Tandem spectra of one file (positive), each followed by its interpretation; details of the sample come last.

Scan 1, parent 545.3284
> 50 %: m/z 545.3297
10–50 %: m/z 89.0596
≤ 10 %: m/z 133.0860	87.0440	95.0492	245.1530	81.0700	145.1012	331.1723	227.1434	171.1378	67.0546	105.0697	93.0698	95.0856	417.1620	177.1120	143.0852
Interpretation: By mass alone: 145.1012 C11H13+, 143.0852 C11H11+, 105.0697 C8H9+, 95.0856 C7H11+, 95.0492 C6H7O+, 93.0698 C7H9+, 89.0596 C4H9O2+, 87.0440 C4H7O2+, 81.0700 C6H9+, 67.0546 C5H7+. Often a marker: 89.0596 (polyethylene glycol unit); isomers are possible. Ranked ion formulas (unconfirmed): C26H50NaO10+ (score 0.10, explains 96%). Retention 5.0 min.

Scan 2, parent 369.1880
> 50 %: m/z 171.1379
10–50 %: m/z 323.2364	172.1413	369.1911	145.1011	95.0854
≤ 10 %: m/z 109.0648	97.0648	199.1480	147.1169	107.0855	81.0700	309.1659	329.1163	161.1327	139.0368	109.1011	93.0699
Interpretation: Likely formula C17H30O7 ([M+Na]+, ion C17H30NaO7+). This scan alone may not settle the call. Retention 5.0 min.
Assigned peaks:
  81.0700 C6H9+
  93.0699 C7H9+
  95.0854 C7H11+
  97.0648 C6H9O+
  107.0855 C8H11+
  109.0648 C7H9O+
  109.1011 C8H13+
  139.0368 C5H8NaO3+
  145.1011 C11H13+
  147.1169 C11H15+
  161.1327 C12H17+
  171.1379 C10H19O2+
  199.1480 C15H19+
  309.1659 C15H26NaO5+ loss of C2H4O2
  369.1911 C17H30NaO7+ precursor

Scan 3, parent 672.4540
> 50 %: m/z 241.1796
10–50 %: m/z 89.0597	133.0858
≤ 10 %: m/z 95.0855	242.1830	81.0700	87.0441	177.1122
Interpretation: Likely formula C32H62O13 ([M+NH4]+, ion C32H66NO13+). Retention 5.0 min.
Assigned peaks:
  81.0700 C6H9+
  87.0441 C4H7O2+
  89.0597 C4H9O2+
  95.0855 C7H11+
  241.1796 C14H25O3+

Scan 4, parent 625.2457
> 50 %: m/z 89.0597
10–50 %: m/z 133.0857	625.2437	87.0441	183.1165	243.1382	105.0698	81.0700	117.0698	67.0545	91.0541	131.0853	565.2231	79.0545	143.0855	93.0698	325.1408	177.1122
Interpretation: Losses from the precursor: C2H4O2 to 565.2231. By mass alone: 143.0855 C11H11+, 131.0853 C10H11+, 117.0698 C9H9+, 105.0698 C8H9+, 93.0698 C7H9+, 91.0541 C7H7+, 89.0597 C4H9O2+, 87.0441 C4H7O2+, 81.0700 C6H9+, 79.0545 C6H7+, 67.0545 C5H7+. Often a marker: 91.0541 (benzyl or tropylium), 89.0597 (polyethylene glycol unit); isomers are possible. Ranked ion formulas (unconfirmed): C25H41N2O16+ (score 0.32, explains 100%); C23H46O17P+ (score 0.19, explains 100%); C28H42NaO14+ (score 0.08, explains 100%). Retention 5.1 min.

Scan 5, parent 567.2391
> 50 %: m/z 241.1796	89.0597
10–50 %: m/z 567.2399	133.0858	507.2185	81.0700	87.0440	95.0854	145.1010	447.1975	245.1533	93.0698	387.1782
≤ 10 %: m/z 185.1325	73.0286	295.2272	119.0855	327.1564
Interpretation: Tentative composition C26H40NaO12+. Retention 5.1 min.
Assigned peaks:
  73.0286 C3H5O2+
  81.0700 C6H9+
  87.0440 C4H7O2+
  89.0597 C4H9O2+
  93.0698 C7H9+
  95.0854 C7H11+
  119.0855 C9H11+
  145.1010 C11H13+
  185.1325 C14H17+
  241.1796 C14H25O3+
  245.1533 C16H21O2+
  295.2272 C18H31O3+
  327.1564 C18H24NaO4+
  387.1782 C20H28NaO6+
  447.1975 C22H32NaO8+
  507.2185 C24H36NaO10+ loss of C2H4O2
  567.2399 C26H40NaO12+ precursor

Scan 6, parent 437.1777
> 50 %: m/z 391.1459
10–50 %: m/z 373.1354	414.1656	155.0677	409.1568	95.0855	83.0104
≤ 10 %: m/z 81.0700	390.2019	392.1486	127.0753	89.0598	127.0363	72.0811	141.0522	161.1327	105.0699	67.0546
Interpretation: By mass alone: 161.1327 C12H17+, 127.0753 C7H11O2+, 105.0699 C8H9+, 95.0855 C7H11+, 89.0598 C4H9O2+, 81.0700 C6H9+, 72.0811 C4H10N+, 67.0546 C5H7+. Retention 5.1 min.

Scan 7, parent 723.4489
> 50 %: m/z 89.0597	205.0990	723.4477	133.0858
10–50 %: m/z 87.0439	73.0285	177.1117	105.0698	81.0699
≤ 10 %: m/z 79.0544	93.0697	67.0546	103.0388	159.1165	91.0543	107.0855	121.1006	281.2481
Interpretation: By mass alone: 159.1165 C12H15+, 121.1006 C9H13+, 107.0855 C8H11+, 105.0698 C8H9+, 103.0388 C4H7O3+, 93.0697 C7H9+, 91.0543 C7H7+, 89.0597 C4H9O2+, 87.0439 C4H7O2+, 81.0699 C6H9+, 79.0544 C6H7+, 73.0285 C3H5O2+, 67.0546 C5H7+. Often a marker: 89.0597 (polyethylene glycol unit); isomers are possible. Retention 5.1 min.

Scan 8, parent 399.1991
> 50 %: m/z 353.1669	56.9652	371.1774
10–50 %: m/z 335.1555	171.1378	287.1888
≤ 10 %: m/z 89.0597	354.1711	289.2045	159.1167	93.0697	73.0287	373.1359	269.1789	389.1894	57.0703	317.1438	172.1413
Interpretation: By mass alone: 159.1167 C12H15+, 93.0697 C7H9+, 89.0597 C4H9O2+, 73.0287 C3H5O2+. Retention 5.1 min.

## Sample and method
Species: Homo sapiens
Acquired on: Q Exactive
Study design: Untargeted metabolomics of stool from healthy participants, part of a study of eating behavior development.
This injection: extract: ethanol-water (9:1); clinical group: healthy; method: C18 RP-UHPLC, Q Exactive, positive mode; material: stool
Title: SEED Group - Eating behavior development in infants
